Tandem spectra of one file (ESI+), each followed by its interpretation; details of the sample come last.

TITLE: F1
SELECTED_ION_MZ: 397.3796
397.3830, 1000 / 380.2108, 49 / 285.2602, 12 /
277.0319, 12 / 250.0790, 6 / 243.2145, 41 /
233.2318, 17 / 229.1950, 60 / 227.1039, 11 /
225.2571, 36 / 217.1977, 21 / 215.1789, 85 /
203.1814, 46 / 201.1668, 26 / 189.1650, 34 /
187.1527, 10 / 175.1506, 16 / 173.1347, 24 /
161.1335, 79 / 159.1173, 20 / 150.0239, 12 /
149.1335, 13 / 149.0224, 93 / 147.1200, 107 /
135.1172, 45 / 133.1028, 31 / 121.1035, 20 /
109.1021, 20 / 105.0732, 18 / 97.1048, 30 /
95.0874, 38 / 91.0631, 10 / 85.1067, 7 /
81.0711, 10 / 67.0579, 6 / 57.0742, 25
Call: Tentative composition C29H49+. A better scan would help confirm this. Elutes at 4.8 min.

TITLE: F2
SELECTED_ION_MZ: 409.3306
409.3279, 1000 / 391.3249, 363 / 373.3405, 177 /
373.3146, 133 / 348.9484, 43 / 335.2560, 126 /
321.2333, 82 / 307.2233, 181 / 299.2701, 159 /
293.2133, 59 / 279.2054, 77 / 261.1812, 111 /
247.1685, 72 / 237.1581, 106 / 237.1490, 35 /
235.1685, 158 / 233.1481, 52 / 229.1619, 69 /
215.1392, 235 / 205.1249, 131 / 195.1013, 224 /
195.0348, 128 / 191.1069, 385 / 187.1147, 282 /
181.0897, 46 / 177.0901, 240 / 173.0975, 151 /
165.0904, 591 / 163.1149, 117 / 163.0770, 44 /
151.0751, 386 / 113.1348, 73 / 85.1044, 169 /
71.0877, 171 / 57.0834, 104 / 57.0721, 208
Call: Candidate ion formulas, none certain: C25H45O4+ (36% of fragment height). Elutes at 5.0 min.

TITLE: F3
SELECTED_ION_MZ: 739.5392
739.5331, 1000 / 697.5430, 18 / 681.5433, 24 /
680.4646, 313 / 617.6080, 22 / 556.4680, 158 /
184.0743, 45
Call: Likely formula C39H77N2O7P ([M+Na]+, ion C39H77N2NaO7P+). Likely class: Sphingolipids. (p = 0.93). Elutes at 5.0 min.
Fragment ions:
m/z 739.5331 C39H77N2NaO7P+ precursor
m/z 680.4646 C36H68NNaO7P+ loss of C3H9N
m/z 556.4680 C34H63NNaO3+ loss of C5H14NO4P

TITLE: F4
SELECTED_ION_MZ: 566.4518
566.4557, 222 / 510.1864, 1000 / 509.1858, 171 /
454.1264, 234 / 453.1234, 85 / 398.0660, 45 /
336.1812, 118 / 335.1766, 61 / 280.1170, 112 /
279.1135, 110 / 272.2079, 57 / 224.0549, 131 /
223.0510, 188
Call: Tentative composition C30H65NO6P+. Elutes at 4.7 min.

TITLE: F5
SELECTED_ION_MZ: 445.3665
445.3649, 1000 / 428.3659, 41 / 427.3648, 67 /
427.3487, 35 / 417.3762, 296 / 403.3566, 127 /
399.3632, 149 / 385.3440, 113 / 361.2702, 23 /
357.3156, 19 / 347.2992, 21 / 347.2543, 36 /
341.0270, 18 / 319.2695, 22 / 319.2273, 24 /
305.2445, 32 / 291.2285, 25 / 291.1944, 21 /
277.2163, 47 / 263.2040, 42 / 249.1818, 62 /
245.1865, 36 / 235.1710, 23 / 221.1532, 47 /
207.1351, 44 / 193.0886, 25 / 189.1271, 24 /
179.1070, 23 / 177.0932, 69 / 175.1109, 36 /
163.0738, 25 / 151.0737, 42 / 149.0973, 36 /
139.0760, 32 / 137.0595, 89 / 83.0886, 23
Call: Composition C29H49O3+; not identified further. A better scan would help confirm this. Elutes at 4.9 min.

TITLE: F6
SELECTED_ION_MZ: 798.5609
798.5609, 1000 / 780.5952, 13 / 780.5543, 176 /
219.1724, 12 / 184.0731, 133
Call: Likely formula C44H80NO9P ([M+H]+, ion C44H81NO9P+). (p = 0.87). Elutes at 5.0 min.
Fragment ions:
m/z 798.5609 C44H81NO9P+ precursor
m/z 780.5543 C44H79NO8P+ loss of H2O
m/z 184.0731 C5H15NO4P+

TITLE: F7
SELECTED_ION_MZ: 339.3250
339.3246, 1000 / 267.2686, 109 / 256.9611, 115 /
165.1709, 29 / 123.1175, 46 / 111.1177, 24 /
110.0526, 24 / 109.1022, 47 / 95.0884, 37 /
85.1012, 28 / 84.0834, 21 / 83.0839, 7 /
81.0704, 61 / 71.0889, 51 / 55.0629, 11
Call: Tentative composition C22H43O2+. (p = 0.70). Elutes at 4.9 min.
Fragment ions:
m/z 339.3246 C22H43O2+ precursor
m/z 267.2686 C18H35O+ loss of C4H8O
m/z 123.1175 C9H15+
m/z 111.1177 C8H15+
m/z 109.1022 C8H13+
m/z 85.1012 C6H13+
m/z 81.0704 C6H9+

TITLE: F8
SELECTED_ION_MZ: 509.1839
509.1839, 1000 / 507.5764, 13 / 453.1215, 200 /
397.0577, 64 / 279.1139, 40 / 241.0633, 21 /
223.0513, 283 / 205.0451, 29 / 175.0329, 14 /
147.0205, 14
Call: Reads as metal adduct ion. (p = 0.66). Elutes at 4.7 min.

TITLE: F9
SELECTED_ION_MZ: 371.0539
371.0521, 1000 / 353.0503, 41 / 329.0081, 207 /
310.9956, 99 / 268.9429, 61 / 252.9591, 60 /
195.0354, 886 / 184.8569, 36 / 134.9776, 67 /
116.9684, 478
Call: Reads as metal adduct ion. (p = 0.78). Elutes at 5.0 min.

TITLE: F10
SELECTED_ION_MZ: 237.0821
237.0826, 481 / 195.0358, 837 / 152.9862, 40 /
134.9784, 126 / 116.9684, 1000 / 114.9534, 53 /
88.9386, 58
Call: Reads as calcium adduct ion (CaC8H21O3S+). (p = 0.93). Elutes at 5.0 min.

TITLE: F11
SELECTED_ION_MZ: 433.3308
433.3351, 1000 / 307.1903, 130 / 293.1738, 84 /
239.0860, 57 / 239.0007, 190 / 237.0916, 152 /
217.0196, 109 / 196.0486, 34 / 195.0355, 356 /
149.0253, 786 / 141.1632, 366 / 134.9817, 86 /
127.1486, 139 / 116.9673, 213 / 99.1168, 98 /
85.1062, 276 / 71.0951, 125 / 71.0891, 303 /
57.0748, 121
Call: Low-mass fragments fit 141.1632 C10H21+, 127.1486 C9H19+, 99.1168 C7H15+. Elutes at 5.0 min.

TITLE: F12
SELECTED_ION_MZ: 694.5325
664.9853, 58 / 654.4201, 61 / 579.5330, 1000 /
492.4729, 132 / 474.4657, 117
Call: Tentative composition C37H77NO8P+. A better scan would help confirm this. Elutes at 5.0 min.

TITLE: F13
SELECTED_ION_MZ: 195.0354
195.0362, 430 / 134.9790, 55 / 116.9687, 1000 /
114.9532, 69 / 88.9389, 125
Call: Reads as inorganic or metal-containing ion. (p = 0.80). Elutes at 5.0 min.

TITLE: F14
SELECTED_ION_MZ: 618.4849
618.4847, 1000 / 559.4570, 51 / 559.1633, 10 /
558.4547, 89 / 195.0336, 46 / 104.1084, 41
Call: Tentative composition C34H69NO6P+. A better scan would help confirm this. Elutes at 4.9 min.

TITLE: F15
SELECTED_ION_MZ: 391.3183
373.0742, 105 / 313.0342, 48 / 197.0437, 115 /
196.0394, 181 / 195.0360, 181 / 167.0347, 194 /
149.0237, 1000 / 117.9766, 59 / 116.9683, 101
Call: Tentative composition C25H43O3+. Another ion of the same compound would help confirm this. Elutes at 5.0 min.

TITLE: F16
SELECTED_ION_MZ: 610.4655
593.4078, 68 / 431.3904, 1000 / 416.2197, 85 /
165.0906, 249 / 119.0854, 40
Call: Tentatively Cc1c(C)c2c(c(C)c1OC1OC(CO)C(O)C(O)C1O)CCC(C)(CCCC(C)CCCC(C)CCCC(C)C)O2 or a related isomer (C35H60O7, [M+NH4]+). Likely class: Prenol lipids. (p = 0.66). Elutes at 5.0 min.
Chance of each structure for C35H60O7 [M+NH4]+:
Cc1c(C)c2c(c(C)c1OC1OC(CO)C(O)C(O)C1O)CCC(C)(CCCC(C)CCCC(C)CCCC(C)C)O2 66%
Cc1c(C)c2c(c(C)c1OC1OC(C(O)CO)C(O)C1O)CCC(C)(CCCC(C)CCCC(C)CCCC(C)C)O2 5%
none of these 29%
Fragment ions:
m/z 431.3904 C29H51O2+ loss of C6H13NO5
m/z 165.0906 C10H13O2+
m/z 119.0854 C9H11+

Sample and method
Sample origin: Homo sapiens
Material: plasma
Method: QTOF positive mode
Dataset: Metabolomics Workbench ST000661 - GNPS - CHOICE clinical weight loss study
